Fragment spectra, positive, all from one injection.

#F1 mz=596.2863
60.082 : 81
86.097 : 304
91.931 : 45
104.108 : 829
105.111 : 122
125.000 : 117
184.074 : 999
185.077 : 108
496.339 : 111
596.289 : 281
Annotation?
Small ions: 104.108 C5H14NO+, 86.097 C5H12N+, 60.082 C3H10N+. RT = 233 s

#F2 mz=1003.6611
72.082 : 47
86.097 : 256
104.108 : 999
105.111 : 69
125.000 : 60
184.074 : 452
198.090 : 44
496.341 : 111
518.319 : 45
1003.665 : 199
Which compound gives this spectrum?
Small ions: 104.108 C5H14NO+, 86.097 C5H12N+. RT = 236 s

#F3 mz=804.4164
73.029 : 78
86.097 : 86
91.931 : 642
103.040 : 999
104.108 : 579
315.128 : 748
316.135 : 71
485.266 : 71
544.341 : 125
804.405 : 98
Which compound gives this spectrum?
Small ions: 104.108 C5H14NO+, 103.040 C4H7O3+, 86.097 C5H12N+, 73.029 C3H5O2+. RT = 242 s

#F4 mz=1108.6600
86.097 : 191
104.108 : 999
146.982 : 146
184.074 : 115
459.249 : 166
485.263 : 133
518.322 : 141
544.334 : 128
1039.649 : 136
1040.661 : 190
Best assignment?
Small ions: 104.108 C5H14NO+, 86.097 C5H12N+. RT = 242 s

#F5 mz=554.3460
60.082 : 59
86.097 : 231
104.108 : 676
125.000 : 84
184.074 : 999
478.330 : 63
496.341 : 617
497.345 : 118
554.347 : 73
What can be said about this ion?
C26H53NO9P+; most likely C26H53NO9P as [M]+. No structure assigned. Class: Glycerophospholipids. Estimated probability 0.87. RT = 250 s.
Possible structures for C26H53NO9P [M]+ (probability): CCCCCCCCCCCCCCCC(=O)OCC(COP(=O)(OC)OCC[N+](C)(C)C)OC(=O)O (in silico) (0.15); other (0.85)
Assigned peaks: 60.082: C3H10N+; 86.097: C5H12N+; 104.108: C5H14NO+; 125.000: C2H6O4P+; 478.330: C24H49NO6P+ (loss of C2H4O3); 496.341: C24H51NO7P+ (loss of C2H2O2); 554.347: C26H53NO9P+ (precursor)

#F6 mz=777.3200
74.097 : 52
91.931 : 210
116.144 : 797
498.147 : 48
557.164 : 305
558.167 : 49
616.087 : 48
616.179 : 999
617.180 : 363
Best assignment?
Small ions: 116.144 C7H18N+, 74.097 C4H12N+. RT = 266 s

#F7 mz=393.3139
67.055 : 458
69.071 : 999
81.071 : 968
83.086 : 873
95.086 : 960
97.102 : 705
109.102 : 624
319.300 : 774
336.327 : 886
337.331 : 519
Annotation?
Small ions: 109.102 C8H13+, 97.102 C7H13+, 95.086 C7H11+, 83.086 C6H11+, 81.071 C6H9+, 69.071 C5H9+, 67.055 C5H7+. RT = 270 s

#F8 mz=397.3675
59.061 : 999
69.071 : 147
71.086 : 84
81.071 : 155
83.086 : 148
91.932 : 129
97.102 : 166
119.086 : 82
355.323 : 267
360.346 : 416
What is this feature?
Losses from the precursor: C3H6 to 355.323. Small ions: 97.102 C7H13+, 83.086 C6H11+, 81.071 C6H9+, 71.086 C5H11+, 69.071 C5H9+, 59.061 C2H7N2+. RT = 273 s

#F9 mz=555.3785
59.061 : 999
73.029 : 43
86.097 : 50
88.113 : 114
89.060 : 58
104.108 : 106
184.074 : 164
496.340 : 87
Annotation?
Ion formula probably C33H51N2O5+. Another ion of the same compound would help confirm this. Estimated probability 0.62. RT = 283 s.
Assigned peaks: 59.061: C2H7N2+; 73.029: C3H5O2+; 86.097: C5H12N+; 88.113: C5H14N+; 104.108: C5H14NO+

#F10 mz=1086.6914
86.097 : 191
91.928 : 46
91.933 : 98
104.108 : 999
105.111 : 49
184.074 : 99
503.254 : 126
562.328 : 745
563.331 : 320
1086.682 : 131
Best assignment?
Small ions: 104.108 C5H14NO+, 86.097 C5H12N+. RT = 296 s

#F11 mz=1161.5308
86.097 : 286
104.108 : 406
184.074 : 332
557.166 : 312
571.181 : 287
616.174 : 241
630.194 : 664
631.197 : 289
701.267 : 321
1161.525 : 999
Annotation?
Small ions: 104.108 C5H14NO+, 86.097 C5H12N+. RT = 298 s

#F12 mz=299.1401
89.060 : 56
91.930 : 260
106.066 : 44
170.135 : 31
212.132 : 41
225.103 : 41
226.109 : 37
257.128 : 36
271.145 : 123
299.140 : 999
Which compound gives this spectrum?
C17H19N2O3+; most likely C17H18N2O3 as [M+H]+. No structure assigned. This scan alone may not settle the call. Estimated probability 0.75. RT = 300 s.
Assigned peaks: 106.066: C7H8N+ (loss of C10H11NO3); 225.103: C14H13N2O+ (loss of C3H6O2); 257.128: C15H17N2O2+ (loss of C2H2O); 271.145: C16H19N2O2+ (loss of CO); 299.140: C17H19N2O3+ (precursor)

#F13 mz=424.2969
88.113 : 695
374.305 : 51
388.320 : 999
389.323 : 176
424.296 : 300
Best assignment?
Losses from the precursor: HCl to 388.320. Small ions: 88.113 C5H14N+. RT = 315 s

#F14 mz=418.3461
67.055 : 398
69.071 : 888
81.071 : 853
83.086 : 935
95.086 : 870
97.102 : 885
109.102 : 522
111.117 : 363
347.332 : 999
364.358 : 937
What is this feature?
Small ions: 111.117 C8H15+, 109.102 C8H13+, 97.102 C7H13+, 95.086 C7H11+, 83.086 C6H11+, 81.071 C6H9+, 69.071 C5H9+, 67.055 C5H7+. RT = 325 s

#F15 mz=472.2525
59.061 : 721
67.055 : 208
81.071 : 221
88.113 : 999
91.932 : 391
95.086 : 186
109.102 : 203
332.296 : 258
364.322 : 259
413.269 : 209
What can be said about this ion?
Small ions: 109.102 C8H13+, 95.086 C7H11+, 88.113 C5H14N+, 81.071 C6H9+, 67.055 C5H7+, 59.061 C2H7N2+. RT = 330 s

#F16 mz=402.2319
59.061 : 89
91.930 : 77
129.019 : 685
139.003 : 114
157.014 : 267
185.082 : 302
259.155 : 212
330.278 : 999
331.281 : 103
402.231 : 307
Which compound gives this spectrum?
Small ions: 59.061 C2H7N2+. RT = 349 s

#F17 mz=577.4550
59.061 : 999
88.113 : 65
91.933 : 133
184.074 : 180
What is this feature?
Small ions: 88.113 C5H14N+, 59.061 C2H7N2+. RT = 359 s

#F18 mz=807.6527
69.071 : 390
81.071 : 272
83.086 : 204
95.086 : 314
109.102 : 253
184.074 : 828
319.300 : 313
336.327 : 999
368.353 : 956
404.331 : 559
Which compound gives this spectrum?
The ion at 404.331 would be the monomer if this is a proton-bound dimer. Small ions: 109.102 C8H13+, 95.086 C7H11+, 83.086 C6H11+, 81.071 C6H9+, 69.071 C5H9+. RT = 371 s

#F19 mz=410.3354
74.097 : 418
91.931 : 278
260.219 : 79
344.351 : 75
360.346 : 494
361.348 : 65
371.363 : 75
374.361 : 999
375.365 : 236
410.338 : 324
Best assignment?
Losses from the precursor: HCl to 374.361. Small ions: 74.097 C4H12N+. RT = 372 s

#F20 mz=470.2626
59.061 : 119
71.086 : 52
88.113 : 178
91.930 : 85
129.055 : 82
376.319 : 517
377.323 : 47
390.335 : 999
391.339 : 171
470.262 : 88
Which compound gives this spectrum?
Ion formula probably C23H46BrNNaO2+. Estimated probability 0.66. RT = 388 s.
Possible structures for C23H46BrNO2 [M+Na]+ (probability): 23-bromo-N-hydroxytricosanamide, O=C(CCCCCCCCCCCCCCCCCCCCCCBr)NO (0.07); N-bromo-N-hydroxytricosanamide, CCCCCCCCCCCCCCCCCCCCCCC(=O)N(O)Br (0.03); other (0.90)
Assigned peaks: 71.086: C5H11+; 88.113: C5H14N+; 376.319: C22H43NNaO2+ (loss of CH3Br); 390.335: C23H45NNaO2+ (loss of HBr); 470.262: C23H46BrNNaO2+ (precursor)

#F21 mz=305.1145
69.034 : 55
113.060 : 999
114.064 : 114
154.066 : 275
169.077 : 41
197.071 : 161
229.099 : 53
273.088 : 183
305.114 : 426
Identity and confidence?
Formula candidates: C15H17N2O5+ (score 0.31, explains 71%). RT = 419 s

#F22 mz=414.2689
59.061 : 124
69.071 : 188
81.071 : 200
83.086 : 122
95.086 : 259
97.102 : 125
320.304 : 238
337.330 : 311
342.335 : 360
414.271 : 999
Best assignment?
Composition C24H38NaO4+; not identified further. What was isolated is the M+1 isotope of that ion. RT = 433 s

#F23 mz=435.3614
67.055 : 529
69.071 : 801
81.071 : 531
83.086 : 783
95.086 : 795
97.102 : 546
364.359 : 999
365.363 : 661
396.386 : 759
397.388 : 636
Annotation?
Small ions: 97.102 C7H13+, 95.086 C7H11+, 83.086 C6H11+, 81.071 C6H9+, 69.071 C5H9+, 67.055 C5H7+. RT = 459 s

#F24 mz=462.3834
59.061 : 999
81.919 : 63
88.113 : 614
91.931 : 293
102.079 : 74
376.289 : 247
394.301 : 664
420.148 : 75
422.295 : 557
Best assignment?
Small ions: 88.113 C5H14N+, 59.061 C2H7N2+. RT = 494 s

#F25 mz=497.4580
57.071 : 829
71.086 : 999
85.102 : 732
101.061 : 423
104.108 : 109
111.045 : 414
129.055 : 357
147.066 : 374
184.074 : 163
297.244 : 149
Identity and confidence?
Small ions: 104.108 C5H14NO+, 85.102 C6H13+, 71.086 C5H11+, 57.071 C4H9+. RT = 543 s

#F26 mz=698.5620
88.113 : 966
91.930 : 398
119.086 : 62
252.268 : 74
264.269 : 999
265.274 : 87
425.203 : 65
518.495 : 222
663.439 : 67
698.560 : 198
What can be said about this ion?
A weak lead: HexCer 34:2;O2, C40H75NO8, [M+H]+. Estimated probability 0.66. RT = 737 s.
Assigned peaks: 88.113: C5H14N+; 119.086: C9H11+; 252.268: C17H34N+; 264.269: C18H34N+; 518.495: C34H64NO2+ (loss of C6H12O6); 698.560: C40H76NO8+ (precursor)

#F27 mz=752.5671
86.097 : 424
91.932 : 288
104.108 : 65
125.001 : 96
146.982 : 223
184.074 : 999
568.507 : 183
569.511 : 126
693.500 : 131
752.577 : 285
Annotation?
Losses from the precursor: C3H9N to 693.500. Small ions: 104.108 C5H14NO+, 86.097 C5H12N+. Formula candidates: C41H79NNaO9+ (score 0.23, explains 80%). RT = 740 s

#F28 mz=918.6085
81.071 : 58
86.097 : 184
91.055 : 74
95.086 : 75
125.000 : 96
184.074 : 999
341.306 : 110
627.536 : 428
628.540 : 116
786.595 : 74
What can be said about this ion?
Small ions: 95.086 C7H11+, 91.055 C7H7+, 86.097 C5H12N+, 81.071 C6H9+. RT = 785 s

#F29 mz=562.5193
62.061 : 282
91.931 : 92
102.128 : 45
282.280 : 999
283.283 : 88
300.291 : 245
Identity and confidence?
C36H68NO3+; most likely C36H67NO3 as [M+H]+. No structure assigned. Class: Fatty Acyls. Estimated probability 0.78. RT = 790 s.
Possible structures for C36H67NO3 [M+H]+ (probability): N-hexadecanoyl-N-(2-hydroxyethyl)octadeca-9,12-dienamide, CCCCCC=CCC=CCCCCCCCC(=O)N(CCO)C(=O)CCCCCCCCCCCCCCC (0.21); 2-(hexadecanoylamino)ethyl (9Z,12Z)-octadeca-9,12-dienoate, CCCCCC=CCC=CCCCCCCCC(=O)OCCNC(=O)CCCCCCCCCCCCCCC (0.16); other (0.63)
Assigned peaks: 62.061: C2H8NO+; 102.128: C6H16N+; 282.280: C18H36NO+; 300.291: C18H38NO2+

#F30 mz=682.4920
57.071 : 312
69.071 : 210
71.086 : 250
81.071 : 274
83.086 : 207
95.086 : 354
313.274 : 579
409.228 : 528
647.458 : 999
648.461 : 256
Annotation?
Losses from the precursor: H2O + NH3 to 647.458. Small ions: 95.086 C7H11+, 83.086 C6H11+, 81.071 C6H9+, 71.086 C5H11+, 69.071 C5H9+, 57.071 C4H9+. Formula candidates: C38H68NO9+ (score 0.18, explains 97%). RT = 815 s

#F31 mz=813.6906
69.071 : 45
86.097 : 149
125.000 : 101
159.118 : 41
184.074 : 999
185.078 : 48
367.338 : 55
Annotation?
Lipid SM 42:2;O2 (C47H93N2O6P, [M+H]+); chains and positions are not fixed. This scan alone may not settle the call. Estimated probability 0.91. RT = 1012 s.
Assigned peaks: 69.071: C5H9+; 86.097: C5H12N+; 159.118: C12H15+; 367.338: C27H43+

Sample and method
Organism or sample type: Homo sapiens
Acquired on: Q-Exactive
Preparation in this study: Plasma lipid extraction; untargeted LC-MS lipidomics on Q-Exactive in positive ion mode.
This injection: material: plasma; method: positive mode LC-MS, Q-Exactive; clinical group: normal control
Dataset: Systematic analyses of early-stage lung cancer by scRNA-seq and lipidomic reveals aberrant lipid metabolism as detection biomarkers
